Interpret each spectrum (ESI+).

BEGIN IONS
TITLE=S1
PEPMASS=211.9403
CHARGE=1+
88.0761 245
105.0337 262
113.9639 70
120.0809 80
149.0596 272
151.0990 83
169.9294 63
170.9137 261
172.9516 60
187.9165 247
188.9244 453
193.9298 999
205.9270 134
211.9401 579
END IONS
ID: Reads as inorganic or metal-containing ion. Estimated probability 0.80. RT = 0.6 min

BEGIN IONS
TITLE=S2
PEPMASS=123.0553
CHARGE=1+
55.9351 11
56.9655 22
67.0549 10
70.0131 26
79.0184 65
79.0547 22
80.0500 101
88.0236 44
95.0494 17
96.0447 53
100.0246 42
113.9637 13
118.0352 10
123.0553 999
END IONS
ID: Likely Nicotinamide, NC(=O)c1cccnc1 (C6H6N2O, [M+H]+). Likely class: Pyridines and derivatives. Estimated probability 0.85. RT = 0.6 min.
Chance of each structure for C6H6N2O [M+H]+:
  Nicotinamide, NC(=O)c1cccnc1, p=0.85
  not listed, p=0.15
Peak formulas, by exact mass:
  67.0549: C5H7+ (loss of CN2O)
  79.0184: C5H3O+ (loss of CH4N2)
  80.0500: C5H6N+ (loss of HNCO)
  96.0447: C5H6NO+ (loss of HCN)
  123.0553: precursor

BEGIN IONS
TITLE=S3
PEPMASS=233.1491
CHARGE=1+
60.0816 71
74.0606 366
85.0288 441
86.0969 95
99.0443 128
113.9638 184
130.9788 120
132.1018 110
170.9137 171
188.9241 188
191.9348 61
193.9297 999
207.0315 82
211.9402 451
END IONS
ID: Ion C10H21N2O4+, likely [M+H]+ of C10H20N2O4; structure open. Much of the strong signal is not assigned to this ion. RT = 0.6 min

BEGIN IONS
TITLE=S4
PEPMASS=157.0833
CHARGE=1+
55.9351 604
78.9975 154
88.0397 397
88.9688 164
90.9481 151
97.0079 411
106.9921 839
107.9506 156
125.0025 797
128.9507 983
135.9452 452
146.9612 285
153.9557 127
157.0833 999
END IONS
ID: Tentative composition C6H14NaO3+. Another ion of the same compound would help confirm this. Much of the strong signal is not assigned to this ion. RT = 0.7 min

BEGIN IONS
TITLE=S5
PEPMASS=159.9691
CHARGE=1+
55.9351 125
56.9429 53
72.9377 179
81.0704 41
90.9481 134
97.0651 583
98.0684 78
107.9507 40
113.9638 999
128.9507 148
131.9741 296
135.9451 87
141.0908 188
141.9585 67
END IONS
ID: Reads as inorganic or metal-containing ion. Estimated probability 0.80. RT = 0.7 min

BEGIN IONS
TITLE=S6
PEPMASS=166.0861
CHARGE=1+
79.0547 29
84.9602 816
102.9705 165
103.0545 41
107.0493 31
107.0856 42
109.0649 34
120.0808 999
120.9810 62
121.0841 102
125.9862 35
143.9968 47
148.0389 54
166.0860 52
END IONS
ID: Likely Phenylalanine, NC(Cc1ccccc1)C(=O)O (C9H11NO2, [M+H]+). Much of the strong signal is not assigned to this ion. RT = 0.7 min

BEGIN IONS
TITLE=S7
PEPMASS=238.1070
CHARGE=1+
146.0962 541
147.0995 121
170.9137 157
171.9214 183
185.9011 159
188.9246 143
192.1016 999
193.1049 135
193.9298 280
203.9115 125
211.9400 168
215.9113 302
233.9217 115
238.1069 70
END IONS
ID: [M+H]+ of C12H15NO4; best candidate, uncertain: 1-carboxyethylphenylalanine, CC(NC(Cc1ccccc1)C(=O)O)C(=O)O. Much of the strong signal is not assigned to this ion. RT = 0.7 min

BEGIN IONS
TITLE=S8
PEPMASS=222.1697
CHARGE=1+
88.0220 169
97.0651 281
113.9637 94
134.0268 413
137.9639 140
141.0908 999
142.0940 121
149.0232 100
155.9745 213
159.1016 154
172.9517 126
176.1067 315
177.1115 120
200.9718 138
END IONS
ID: Ion C10H24NO4+, likely [M+NH4]+ of C10H20O4; structure open. Much of the strong signal is not assigned to this ion. RT = 0.7 min

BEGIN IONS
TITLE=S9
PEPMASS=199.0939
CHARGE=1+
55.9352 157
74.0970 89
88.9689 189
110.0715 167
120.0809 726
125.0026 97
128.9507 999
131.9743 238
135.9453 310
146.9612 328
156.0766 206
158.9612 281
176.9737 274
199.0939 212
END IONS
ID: Fragments with one fitting formula: 156.0766 C6H10N3O2+, 120.0809 C8H10N+, 110.0715 C5H8N3+. RT = 0.7 min

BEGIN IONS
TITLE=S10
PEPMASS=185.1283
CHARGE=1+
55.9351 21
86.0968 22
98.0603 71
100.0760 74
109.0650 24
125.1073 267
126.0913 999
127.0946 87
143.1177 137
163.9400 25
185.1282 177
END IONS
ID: Ion C9H17N2O2+, likely [M+H]+ of C9H16N2O2; structure open. Estimated probability 0.87. RT = 0.7 min.
Chance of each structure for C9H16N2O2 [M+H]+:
  N-[3-(2-oxopyrrolidin-1-yl)propyl]acetamide, CC(=O)NCCCN1CCCC1=O, p=0.44
  not listed, p=0.56
Peak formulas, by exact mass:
  98.0603: C5H8NO+ (loss of C4H9NO)
  100.0760: C5H10NO+ (loss of C4H7NO)
  125.1073: C7H13N2+ (loss of C2H4O2)
  126.0913: C7H12NO+ (loss of C2H5NO)
  143.1177: C7H15N2O+ (loss of C2H2O)
  185.1282: precursor

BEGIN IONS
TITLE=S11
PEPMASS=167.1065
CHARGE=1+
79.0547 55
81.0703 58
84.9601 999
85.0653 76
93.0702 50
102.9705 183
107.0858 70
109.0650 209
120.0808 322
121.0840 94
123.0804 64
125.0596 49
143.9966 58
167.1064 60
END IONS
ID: Fragments with one fitting formula: 123.0804 C8H11O+, 120.0808 C8H10N+, 109.0650 C7H9O+, 107.0858 C8H11+, 93.0702 C7H9+, 85.0653 C5H9O+, 81.0703 C6H9+, 79.0547 C6H7+. RT = 0.8 min

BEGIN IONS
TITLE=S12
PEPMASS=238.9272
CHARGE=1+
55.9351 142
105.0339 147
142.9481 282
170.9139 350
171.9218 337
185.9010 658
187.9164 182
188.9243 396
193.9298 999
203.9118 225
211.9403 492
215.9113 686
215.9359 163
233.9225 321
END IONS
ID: Reads as inorganic or metal-containing ion. Estimated probability 0.80. RT = 0.8 min

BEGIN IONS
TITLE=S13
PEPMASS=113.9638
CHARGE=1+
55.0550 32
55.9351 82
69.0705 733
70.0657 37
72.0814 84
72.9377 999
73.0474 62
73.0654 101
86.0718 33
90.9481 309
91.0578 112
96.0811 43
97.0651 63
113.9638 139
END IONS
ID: Probably not a sample metabolite as such: iron adduct ion, FeC2H4NO+. This scan alone may not settle the call. Estimated probability 0.95. RT = 0.8 min

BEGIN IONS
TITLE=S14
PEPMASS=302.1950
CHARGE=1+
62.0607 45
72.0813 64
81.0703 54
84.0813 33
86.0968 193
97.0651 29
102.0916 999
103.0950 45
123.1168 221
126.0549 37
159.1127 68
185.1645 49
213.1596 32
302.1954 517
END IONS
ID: Tentative composition C15H28NO5+. Estimated probability 0.74. RT = 0.8 min.
Chance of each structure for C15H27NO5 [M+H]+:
  CC1(C)CC(OC(=O)CCC(=O)O)CC(C)(C)N1CCO, p=0.18
  CCON1C(C)(C)CC(OC(=O)CCC(=O)O)CC1(C)C, p=0.05
  not listed, p=0.77
Peak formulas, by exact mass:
  62.0607: C2H8NO+
  72.0813: C4H10N+
  81.0703: C6H9+
  86.0968: C5H12N+
  102.0916: C5H12NO+
  123.1168: C9H15+
  302.1954: precursor

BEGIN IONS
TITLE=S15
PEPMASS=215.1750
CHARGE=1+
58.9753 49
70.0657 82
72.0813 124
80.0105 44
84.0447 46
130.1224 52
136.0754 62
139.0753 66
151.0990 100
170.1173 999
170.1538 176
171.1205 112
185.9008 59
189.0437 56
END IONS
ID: Ion C11H23N2O2+, likely [M+H]+ of C11H22N2O2; structure open. Estimated probability 0.82. RT = 0.8 min.
Peak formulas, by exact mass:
  70.0657: C4H8N+
  72.0813: C4H10N+
  84.0447: C4H6NO+
  130.1224: C7H16NO+ (loss of C4H7NO)
  151.0990: C9H13NO+•
  170.1173: C9H16NO2+ (loss of C2H7N)
  170.1538: C10H20NO+ (loss of CH3NO)

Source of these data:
Species: Homo sapiens
Mass spectrometer: Q Exactive
Study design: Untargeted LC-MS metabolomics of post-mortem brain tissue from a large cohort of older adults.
Run details: material: brain tissue
Dataset: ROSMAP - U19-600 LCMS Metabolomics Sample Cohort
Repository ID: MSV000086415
